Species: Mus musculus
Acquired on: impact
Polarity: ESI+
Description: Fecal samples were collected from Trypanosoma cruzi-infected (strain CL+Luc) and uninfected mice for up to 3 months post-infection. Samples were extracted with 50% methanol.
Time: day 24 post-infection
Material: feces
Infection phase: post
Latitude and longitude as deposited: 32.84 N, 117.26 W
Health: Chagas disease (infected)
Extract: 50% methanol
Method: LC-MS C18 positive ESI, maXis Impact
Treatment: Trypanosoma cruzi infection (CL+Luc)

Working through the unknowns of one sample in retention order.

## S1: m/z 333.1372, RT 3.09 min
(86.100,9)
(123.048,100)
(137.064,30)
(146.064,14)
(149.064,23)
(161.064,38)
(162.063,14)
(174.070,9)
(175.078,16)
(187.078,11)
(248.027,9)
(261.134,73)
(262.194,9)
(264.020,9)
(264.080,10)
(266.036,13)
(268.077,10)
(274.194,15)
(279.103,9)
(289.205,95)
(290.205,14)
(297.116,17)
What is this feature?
Likely calcium adduct ion: CaC14H28NO3Cl+.

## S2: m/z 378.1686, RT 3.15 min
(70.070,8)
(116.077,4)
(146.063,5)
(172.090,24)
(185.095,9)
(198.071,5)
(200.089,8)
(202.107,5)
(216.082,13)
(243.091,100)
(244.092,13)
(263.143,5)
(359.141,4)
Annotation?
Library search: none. Formula candidates: C18H24N3O6+, score 0.25.

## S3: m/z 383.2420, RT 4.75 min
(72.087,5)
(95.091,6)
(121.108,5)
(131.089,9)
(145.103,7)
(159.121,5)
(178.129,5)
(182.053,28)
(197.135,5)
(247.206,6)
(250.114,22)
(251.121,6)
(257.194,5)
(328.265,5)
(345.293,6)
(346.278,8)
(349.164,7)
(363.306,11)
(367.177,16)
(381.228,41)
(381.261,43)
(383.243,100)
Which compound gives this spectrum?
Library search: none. No confident formula.

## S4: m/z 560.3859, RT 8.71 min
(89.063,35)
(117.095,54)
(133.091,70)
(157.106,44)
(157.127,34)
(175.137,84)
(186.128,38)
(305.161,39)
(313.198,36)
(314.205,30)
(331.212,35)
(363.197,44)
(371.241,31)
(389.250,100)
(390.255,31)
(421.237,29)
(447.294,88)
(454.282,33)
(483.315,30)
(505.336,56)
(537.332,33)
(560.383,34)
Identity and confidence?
Ion formula probably C29H54NO9+. This spectrum alone may not be enough to confirm it.
